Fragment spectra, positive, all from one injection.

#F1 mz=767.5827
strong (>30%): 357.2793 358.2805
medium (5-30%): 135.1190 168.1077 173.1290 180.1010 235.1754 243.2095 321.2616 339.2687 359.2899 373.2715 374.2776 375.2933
Tentatively CC(CCC(=O)OC1CCC2(C)C(CCC3C2CC(O)C2(C)C(C(C)CCC(=O)O)CCC32)C1)C1CCC2C3CCC4CC(O)CCC4(C)C3CC(O)C12C or a related isomer (C48H78O7, [M+H]+). Class: Steroids and steroid derivatives. Observed at 8.0 min.
Candidates for C48H78O7 [M+H]+, with the chance of each: CC(CCC(=O)OC1CCC2(C)C(C1)CC(O)C1C2CCC2(C)C(C(C)CCC(=O)O)CCC12)C1CCC2C3C(O)CC4CC(O)CCC4(C)C3CCC12C, p=0.12; CC(CCC(=O)OC1CCC2(C)C(CCC3C2CC(O)C2(C)C(C(C)CCC(=O)O)CCC32)C1)C1CCC2C3CCC4CC(O)CCC4(C)C3CC(O)C12C, p=0.08; CC(CCC(=O)O)C1CCC2C3C(O)CC4CC(OC(=O)CCC(C)C5CCC6C7CCC8CC(O)CCC8(C)C7CC(O)C56C)CCC4(C)C3CCC12C, p=0.03; CC(CCC(=O)OC1CCC2(C)C(C1)CC(O)C1C2CCC2(C)C(C(C)CCC(=O)O)CCC12)C1CCC2C3CC(O)C4CC(O)CCC4(C)C3CCC12C, p=0.03; CC(CCC(=O)OC1CC2CC(O)CCC2(C)C2CCC3(C)C(C(C)CCC(=O)O)CCC3C12)C1CCC2C3C(O)CC4CC(O)CCC4(C)C3CCC12C, p=0.03; not listed, p=0.71

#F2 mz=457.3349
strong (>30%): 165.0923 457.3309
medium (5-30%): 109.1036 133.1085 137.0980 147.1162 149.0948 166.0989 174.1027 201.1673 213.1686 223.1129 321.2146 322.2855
Low-mass fragments fit 137.0980 C9H13O+. Formula: undetermined. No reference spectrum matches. Observed at 10.6 min.

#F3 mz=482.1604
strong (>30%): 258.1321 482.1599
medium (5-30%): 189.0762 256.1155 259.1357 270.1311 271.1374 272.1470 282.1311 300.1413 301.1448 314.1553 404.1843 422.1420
Losses from the precursor: C2H4O2 to 422.1420. Tentative formulas, best first: C22H28NO11+ 0.30; C21H28N3O8S+ 0.10. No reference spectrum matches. Observed at 7.0 min.

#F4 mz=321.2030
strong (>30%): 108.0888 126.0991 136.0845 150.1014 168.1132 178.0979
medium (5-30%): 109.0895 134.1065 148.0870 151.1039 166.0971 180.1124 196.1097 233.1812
Formula: undetermined. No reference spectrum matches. Observed at 5.3 min.

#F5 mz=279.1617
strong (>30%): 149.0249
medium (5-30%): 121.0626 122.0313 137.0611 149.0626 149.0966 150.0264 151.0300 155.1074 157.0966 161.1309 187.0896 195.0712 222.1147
Best ion formula, uncertain: C16H23O4+. Class: Benzene and substituted derivatives. Observed at 13.6 min.
Candidates for C16H22O4 [M+H]+, with the chance of each: Dibutyl phthalate, CCCCOC(=O)c1ccccc1C(=O)OCCCC, p=0.28; not listed, p=0.72

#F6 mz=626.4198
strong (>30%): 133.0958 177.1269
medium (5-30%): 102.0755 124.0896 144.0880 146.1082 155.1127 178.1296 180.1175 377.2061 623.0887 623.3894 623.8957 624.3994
Low-mass fragments fit 133.0958 C5H13N2O2+. Formula: undetermined. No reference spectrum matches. Observed at 5.4 min.

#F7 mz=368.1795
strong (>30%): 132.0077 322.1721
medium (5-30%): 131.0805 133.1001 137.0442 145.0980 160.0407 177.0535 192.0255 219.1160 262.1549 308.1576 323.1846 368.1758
Losses from the precursor: CH2O2 to 322.1721, C2H4O2 to 308.1576. Low-mass fragments fit 131.0805 C5H11N2O2+. Formula: undetermined. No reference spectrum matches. Observed at 6.9 min.

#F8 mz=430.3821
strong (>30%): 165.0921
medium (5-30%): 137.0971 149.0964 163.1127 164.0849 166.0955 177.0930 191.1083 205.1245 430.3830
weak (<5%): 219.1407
Formula: undetermined. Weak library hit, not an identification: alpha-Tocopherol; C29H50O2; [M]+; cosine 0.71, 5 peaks. Observed at 15.0 min.

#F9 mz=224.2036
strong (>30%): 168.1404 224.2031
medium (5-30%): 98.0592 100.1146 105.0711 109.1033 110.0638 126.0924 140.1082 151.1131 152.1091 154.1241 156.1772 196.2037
Losses from the precursor: C4H8 to 168.1404. Low-mass fragments fit 168.1404 C10H18NO+, 152.1091 C9H14NO+. Formula: undetermined. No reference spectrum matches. Observed at 9.0 min.

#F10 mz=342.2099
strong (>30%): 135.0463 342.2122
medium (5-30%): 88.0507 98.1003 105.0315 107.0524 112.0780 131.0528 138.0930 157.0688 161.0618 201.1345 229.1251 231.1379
Best ion formula, uncertain: C21H28NO3+. This scan alone may not settle the call. Some main peaks are unassigned, so the spectrum may be mixed. Observed at 9.7 min.

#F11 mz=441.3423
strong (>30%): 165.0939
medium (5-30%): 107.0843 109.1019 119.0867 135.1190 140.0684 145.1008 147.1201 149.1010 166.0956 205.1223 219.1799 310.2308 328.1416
Low-mass fragments fit 135.1190 C10H15+, 109.1019 C8H13+. Formula: undetermined. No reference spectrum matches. Observed at 10.5 min.

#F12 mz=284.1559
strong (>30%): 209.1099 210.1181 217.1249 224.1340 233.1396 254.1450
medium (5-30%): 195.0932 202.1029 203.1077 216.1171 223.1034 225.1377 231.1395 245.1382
Losses from the precursor: CH2O to 254.1450, C2H4O2 to 224.1340. Formula: undetermined. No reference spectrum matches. Observed at 10.7 min.

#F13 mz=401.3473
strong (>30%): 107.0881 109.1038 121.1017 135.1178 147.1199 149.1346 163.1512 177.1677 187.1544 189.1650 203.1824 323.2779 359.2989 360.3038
Losses from the precursor: C3H6 to 359.2989. Low-mass fragments fit 149.1346 C11H17+, 135.1178 C10H15+. Formula: undetermined. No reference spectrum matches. Observed at 9.9 min.

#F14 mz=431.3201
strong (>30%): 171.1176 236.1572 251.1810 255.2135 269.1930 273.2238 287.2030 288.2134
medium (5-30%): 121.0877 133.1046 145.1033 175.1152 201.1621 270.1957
Best ion formula, uncertain: C27H43O4+. This scan alone may not settle the call. Observed at 9.9 min.

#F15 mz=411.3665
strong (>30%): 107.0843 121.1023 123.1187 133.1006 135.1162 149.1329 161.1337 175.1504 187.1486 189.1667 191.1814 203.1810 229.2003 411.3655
Best ion formula, uncertain: C29H47O+. This scan alone may not settle the call. Observed at 12.1 min.

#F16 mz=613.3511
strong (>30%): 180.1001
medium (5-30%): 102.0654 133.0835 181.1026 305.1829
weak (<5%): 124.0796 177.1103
Best ion formula, uncertain: C33H47N4O7+. The selected precursor is its M+2 isotope peak. Observed at 6.3 min.

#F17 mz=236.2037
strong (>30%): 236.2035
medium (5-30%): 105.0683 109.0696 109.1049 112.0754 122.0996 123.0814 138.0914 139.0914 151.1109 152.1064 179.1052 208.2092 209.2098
Losses from the precursor: CO to 208.2092. Formula: undetermined. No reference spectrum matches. Observed at 9.4 min.

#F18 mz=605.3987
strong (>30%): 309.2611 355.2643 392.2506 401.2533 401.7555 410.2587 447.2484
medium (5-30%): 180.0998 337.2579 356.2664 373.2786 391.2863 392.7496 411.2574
Formula: undetermined. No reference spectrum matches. Observed at 8.1 min.

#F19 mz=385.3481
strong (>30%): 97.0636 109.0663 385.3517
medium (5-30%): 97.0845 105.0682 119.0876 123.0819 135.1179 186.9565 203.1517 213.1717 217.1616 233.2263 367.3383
Losses from the precursor: H2O to 367.3383. Best ion formula, uncertain: C27H45O+. Class: Steroids and steroid derivatives. Observed at 14.8 min.

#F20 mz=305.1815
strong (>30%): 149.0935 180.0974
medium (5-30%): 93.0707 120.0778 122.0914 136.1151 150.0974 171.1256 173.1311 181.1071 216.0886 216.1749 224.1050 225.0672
Low-mass fragments fit 93.0707 C7H9+. Formula: undetermined. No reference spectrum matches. Observed at 7.1 min.

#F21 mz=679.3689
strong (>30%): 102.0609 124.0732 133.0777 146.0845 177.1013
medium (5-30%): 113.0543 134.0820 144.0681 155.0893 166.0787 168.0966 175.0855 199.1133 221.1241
Formula: undetermined. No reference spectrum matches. Observed at 6.6 min.

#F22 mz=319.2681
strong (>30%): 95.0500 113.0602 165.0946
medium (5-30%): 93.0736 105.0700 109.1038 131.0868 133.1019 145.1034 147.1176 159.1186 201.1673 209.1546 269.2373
Formula: undetermined. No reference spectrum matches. Observed at 10.6 min.

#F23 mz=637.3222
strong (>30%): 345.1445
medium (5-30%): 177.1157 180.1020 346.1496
Best ion formula, uncertain: C34H45N4O8+. Observed at 7.5 min.

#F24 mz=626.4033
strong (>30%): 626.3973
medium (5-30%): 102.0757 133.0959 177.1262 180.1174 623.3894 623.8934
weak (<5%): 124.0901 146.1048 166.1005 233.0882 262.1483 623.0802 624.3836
Low-mass fragments fit 133.0959 C5H13N2O2+. Formula: undetermined. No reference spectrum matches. Observed at 5.4 min.

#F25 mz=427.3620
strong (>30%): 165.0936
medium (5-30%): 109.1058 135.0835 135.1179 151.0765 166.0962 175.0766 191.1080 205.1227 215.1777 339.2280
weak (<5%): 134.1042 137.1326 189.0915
Best ion formula, uncertain: C29H47O2+. This scan alone may not settle the call. Some main peaks are unassigned, so the spectrum may be mixed. Observed at 10.6 min.

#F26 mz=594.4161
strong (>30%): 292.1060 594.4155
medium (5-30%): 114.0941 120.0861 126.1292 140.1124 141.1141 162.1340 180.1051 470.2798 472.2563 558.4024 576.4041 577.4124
Losses from the precursor: H2O to 576.4041. Low-mass fragments fit 126.1292 C8H16N+. Formula: undetermined. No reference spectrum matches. Observed at 4.9 min.

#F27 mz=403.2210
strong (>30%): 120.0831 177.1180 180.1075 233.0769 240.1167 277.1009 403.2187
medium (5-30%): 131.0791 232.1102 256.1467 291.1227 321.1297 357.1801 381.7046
Losses from the precursor: C2H6O to 357.1801. Best ion formula, uncertain: C22H31N2O5+. This ion alone may not settle the call. Some main peaks are unassigned, so the spectrum may be mixed. Observed at 4.8 min.

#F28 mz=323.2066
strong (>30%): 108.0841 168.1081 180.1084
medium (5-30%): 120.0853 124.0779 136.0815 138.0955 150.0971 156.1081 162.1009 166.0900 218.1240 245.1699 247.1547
Formula: undetermined. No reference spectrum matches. Observed at 5.0 min.

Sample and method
Species: Homo sapiens
MS platform: maXis
Study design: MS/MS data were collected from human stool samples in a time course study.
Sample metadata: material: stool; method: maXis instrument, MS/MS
Dataset: Human Stool Study from Human Stool
